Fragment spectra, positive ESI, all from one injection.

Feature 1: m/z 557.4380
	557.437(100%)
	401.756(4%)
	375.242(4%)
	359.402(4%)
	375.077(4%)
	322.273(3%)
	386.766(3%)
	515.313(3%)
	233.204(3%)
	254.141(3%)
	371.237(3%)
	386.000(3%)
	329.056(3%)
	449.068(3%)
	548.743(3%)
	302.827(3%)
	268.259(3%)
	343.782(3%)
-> Tentative composition C30H62NaO7+. Another ion of the same compound would help confirm this. RT 10.2 min.

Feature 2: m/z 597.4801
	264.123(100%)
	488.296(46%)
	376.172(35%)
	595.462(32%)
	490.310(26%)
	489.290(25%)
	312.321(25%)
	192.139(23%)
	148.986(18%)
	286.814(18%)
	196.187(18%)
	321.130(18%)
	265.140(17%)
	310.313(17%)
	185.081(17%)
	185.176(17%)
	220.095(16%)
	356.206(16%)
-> Tentative composition C34H65N2O6+. Another ion of the same compound would help confirm this. RT 10.5 min.

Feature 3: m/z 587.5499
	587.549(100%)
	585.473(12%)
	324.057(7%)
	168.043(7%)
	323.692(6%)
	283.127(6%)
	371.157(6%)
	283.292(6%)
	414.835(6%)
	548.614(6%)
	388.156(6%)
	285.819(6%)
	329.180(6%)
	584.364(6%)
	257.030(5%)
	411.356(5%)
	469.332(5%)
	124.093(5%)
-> Tentative composition C36H72N2NaO2+. Another ion of the same compound would help confirm this. RT 10.9 min.

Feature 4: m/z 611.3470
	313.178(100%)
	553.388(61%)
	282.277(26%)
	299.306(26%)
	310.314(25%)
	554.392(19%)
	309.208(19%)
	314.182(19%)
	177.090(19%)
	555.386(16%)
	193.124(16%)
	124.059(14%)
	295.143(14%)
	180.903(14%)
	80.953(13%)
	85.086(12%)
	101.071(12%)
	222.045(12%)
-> By mass alone: 101.071 C4H9N2O+. RT 11.1 min.

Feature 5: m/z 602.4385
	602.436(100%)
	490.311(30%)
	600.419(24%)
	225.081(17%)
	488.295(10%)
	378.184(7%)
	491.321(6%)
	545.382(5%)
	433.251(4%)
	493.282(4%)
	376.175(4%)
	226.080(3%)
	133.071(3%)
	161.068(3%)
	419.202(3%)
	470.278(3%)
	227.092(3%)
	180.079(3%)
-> Tentative composition C34H61NNaO6+. This scan alone may not settle the call. RT 10.4 min.

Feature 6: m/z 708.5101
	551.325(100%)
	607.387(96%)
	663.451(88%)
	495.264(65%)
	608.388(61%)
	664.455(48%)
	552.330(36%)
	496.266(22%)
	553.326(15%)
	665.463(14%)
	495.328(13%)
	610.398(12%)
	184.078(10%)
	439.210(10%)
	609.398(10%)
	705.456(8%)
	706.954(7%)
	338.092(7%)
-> Tentative composition C49H67NNaO+. This scan alone may not settle the call. (p = 0.76). RT 10.0 min.
Peaks:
663.451 C47H60NaO+
609.398 C42H52NNaO+•
608.388 C42H51NNaO+
551.325 C39H44NaO+
495.264 C35H36NaO+

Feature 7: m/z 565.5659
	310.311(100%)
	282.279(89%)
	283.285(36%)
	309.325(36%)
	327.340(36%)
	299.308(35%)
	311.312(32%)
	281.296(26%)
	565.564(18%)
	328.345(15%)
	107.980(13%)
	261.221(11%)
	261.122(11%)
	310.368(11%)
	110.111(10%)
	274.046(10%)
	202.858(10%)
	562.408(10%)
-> Likely formula C36H72N2O2 ([M+H]+, ion C36H73N2O2+). (p = 0.82). RT 11.0 min.
Peaks:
565.564 C36H73N2O2+ (precursor)
310.311 C20H40NO+
309.325 C20H41N2+
282.279 C18H36NO+
281.296 C18H37N2+
261.221 C18H29O+
Structure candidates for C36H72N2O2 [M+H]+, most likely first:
0.20 N-[2-(hexadecanoylamino)ethyl]octadecanamide, CCCCCCCCCCCCCCCCCC(=O)NCCNC(=O)CCCCCCCCCCCCCCC
0.13 N-[4-(hexadecanoylamino)butyl]hexadecanamide, CCCCCCCCCCCCCCCC(=O)NCCCCNC(=O)CCCCCCCCCCCCCCC
0.67 not listed

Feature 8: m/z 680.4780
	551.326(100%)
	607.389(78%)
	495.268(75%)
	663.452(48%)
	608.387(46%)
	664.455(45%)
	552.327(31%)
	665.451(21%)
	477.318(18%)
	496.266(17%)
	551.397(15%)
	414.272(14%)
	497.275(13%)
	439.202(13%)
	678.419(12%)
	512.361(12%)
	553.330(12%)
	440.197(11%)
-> Tentative composition C42H67NO4P+. (p = 0.58). RT 9.9 min.
Peaks:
663.452 C42H64O4P+
608.387 C37H55NO4P+
607.389 C38H56O4P+
551.326 C34H48O4P+
495.268 C30H40O4P+
440.197 C25H31NO4P+
439.202 C26H32O4P+

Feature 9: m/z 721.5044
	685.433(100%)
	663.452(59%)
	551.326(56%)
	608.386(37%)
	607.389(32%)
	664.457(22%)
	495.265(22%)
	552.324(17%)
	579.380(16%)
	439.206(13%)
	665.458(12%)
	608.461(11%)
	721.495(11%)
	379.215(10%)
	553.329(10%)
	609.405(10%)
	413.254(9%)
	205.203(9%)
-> Tentative composition C44H70N2O4P+. Another ion of the same compound would help confirm this. (p = 0.73). RT 10.0 min.
Peaks:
663.452 C42H64O4P+
609.405 C38H58O4P+
608.386 C37H55NO4P+
607.389 C38H56O4P+
552.324 C33H47NO4P+
551.326 C34H48O4P+
495.265 C30H40O4P+
413.254 C21H38N2O4P+

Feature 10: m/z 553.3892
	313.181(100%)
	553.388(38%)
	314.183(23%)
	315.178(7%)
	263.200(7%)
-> Tentative composition C30H58NaO5S+. (p = 0.67). RT 11.1 min.
Peaks:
553.388 C30H58NaO5S+ (precursor)
313.181 C15H30NaO3S+
Structure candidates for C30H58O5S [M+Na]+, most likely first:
0.35 Didodecyl 3,3'-sulphinylbispropionate, CCCCCCCCCCCCOC(=O)CC[S+]([O-])CCC(=O)OCCCCCCCCCCCC
0.65 not listed

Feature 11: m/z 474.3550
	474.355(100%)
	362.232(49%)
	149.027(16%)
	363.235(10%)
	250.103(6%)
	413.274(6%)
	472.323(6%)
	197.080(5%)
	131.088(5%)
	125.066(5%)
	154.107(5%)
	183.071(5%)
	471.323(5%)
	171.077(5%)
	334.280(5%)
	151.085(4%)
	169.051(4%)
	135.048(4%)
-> Tentative composition C29H48NO4+. This scan alone may not settle the call. (p = 0.83). RT 9.9 min.
Peaks:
474.355 C29H48NO4+ (precursor)
362.232 C21H32NO4+
197.080 C10H13O4+

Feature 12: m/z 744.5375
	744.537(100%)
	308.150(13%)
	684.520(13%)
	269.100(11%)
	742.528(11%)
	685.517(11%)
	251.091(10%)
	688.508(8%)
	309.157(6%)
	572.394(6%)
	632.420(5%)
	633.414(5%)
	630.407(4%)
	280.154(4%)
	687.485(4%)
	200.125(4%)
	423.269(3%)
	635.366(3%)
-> Losses from the precursor: C2H4O2 to 684.520. RT 11.4 min.

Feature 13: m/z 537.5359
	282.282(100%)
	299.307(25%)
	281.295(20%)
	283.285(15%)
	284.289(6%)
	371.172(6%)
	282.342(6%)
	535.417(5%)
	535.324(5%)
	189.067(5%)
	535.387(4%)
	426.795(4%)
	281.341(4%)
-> Tentative composition C34H69N2O2+. This scan alone may not settle the call. RT 10.9 min.

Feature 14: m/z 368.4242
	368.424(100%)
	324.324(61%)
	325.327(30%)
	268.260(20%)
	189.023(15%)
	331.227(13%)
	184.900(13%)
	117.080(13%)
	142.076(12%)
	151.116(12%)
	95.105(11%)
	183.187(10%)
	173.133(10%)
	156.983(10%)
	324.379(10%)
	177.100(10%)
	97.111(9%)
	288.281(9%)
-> Tentative composition C25H54N+. Some main peaks are unassigned, so the spectrum may be mixed. RT 9.5 min.

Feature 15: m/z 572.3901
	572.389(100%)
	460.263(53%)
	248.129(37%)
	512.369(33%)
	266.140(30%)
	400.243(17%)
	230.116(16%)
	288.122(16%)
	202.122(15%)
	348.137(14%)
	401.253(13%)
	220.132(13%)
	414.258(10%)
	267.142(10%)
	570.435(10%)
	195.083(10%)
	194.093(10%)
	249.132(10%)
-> Ranked ion formulas (unconfirmed): C29H54N3O8+ 0.11. Losses from the precursor: C2H4O2 to 512.369. RT 10.0 min.

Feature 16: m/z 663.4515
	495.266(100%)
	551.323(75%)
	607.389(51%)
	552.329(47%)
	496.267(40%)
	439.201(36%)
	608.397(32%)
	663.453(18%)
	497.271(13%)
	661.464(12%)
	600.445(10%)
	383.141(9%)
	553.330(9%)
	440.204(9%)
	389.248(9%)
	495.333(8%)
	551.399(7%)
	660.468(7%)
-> [M+H]+ of C42H63O4P, probably Tris(2,4-di-tert-butylphenyl)phosphate, CC(C)(C)c1ccc(OP(=O)(Oc2ccc(C(C)(C)C)cc2C(C)(C)C)Oc2ccc(C(C)(C)C)cc2C(C)(C)C)c(C(C)(C)C)c1. Class: Organic phosphoric acids and derivatives. (p = 0.80). RT 9.9 min.
Peaks:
663.453 C42H64O4P+ (precursor)
608.397 C38H57O4P+•
607.389 C38H56O4P+
495.266 C30H40O4P+
439.201 C26H32O4P+
383.141 C22H24O4P+
Structure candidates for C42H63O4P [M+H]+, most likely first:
0.80 Tris(2,4-di-tert-butylphenyl)phosphate, CC(C)(C)c1ccc(OP(=O)(Oc2ccc(C(C)(C)C)cc2C(C)(C)C)Oc2ccc(C(C)(C)C)cc2C(C)(C)C)c(C(C)(C)C)c1
0.20 not listed

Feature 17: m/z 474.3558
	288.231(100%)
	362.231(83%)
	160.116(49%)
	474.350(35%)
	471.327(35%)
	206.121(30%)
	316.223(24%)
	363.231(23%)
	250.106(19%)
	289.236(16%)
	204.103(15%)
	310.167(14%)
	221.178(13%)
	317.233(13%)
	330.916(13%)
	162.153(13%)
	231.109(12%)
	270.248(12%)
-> Ion formula C29H48NO4+; adduct and structure open. This scan alone may not settle the call. RT 10.5 min.

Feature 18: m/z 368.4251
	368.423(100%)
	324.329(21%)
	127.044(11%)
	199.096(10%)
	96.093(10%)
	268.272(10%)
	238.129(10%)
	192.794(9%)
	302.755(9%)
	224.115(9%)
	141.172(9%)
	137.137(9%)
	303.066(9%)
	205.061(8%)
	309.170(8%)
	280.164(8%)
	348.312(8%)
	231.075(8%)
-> Tentative composition C25H54N+. This scan alone may not settle the call. RT 10.1 min.

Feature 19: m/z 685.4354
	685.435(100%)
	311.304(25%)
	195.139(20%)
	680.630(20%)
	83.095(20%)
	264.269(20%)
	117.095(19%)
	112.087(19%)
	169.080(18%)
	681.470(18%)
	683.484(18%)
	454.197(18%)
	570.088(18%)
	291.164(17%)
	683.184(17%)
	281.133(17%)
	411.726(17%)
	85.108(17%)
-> Ion formula C42H63NaO4P+; adduct and structure open. Another ion of the same compound would help confirm this. RT 9.7 min.

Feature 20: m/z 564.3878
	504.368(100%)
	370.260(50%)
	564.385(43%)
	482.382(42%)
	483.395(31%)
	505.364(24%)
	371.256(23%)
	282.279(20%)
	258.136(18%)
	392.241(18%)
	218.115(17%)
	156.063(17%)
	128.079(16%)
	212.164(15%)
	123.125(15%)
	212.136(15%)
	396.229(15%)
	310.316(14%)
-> Tentative composition C32H54NO7+. (p = 0.55). RT 9.5 min.
Peaks:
564.385 C32H54NO7+ (precursor)
504.368 C30H50NO5+
482.382 C28H52NO5+
392.241 C22H34NO5+
371.256 C24H35O3+
370.260 C20H36NO5+
282.279 C18H36NO+
212.164 C12H22NO2+

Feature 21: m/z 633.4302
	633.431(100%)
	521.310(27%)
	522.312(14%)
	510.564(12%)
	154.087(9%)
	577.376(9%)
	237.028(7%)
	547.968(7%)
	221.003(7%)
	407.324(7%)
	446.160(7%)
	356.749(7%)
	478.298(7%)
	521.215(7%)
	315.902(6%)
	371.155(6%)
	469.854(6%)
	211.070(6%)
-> Tentative composition C35H62NaO8+. This scan alone may not settle the call. RT 11.0 min.

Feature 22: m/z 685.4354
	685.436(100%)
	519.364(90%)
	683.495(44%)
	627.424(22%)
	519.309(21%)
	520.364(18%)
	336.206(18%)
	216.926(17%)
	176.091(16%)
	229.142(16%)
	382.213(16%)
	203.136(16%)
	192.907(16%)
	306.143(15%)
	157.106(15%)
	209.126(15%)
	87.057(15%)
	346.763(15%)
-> Tentative composition C42H63NaO4P+. Another ion of the same compound would help confirm this. RT 10.6 min.

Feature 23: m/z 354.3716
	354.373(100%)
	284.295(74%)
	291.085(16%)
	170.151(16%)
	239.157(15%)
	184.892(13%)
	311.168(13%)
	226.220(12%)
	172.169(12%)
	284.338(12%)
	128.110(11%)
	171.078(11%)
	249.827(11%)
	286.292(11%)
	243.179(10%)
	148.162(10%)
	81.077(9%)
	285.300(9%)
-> [M+H]+ of C23H47NO; a weak lead is N-undecyldodecanamide, CCCCCCCCCCCNC(=O)CCCCCCCCCCC or something close to it. RT 10.4 min.

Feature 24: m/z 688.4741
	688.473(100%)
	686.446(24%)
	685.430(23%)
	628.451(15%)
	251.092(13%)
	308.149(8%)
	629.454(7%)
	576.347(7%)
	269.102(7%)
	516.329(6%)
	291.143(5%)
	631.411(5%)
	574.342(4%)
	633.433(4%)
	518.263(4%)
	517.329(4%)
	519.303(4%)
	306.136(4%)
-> Losses from the precursor: C2H4O2 to 628.451. RT 10.4 min.

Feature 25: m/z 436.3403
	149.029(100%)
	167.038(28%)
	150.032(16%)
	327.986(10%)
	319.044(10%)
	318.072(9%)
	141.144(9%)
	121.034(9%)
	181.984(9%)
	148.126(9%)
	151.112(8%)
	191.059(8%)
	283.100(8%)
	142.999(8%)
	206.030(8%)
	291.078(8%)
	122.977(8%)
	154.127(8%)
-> Tentative composition C26H46NO4+. Some main peaks are unassigned, so the spectrum may be mixed. RT 9.9 min.

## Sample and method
Organism or sample type: Mus musculus
MS platform: maXis
Preparation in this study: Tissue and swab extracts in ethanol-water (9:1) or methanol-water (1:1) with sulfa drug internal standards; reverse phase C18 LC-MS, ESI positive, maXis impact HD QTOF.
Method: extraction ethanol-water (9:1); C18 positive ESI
Genotype: germ free
Sex: female
Extract: ethanol-water (9:1)
Health: healthy
Dataset: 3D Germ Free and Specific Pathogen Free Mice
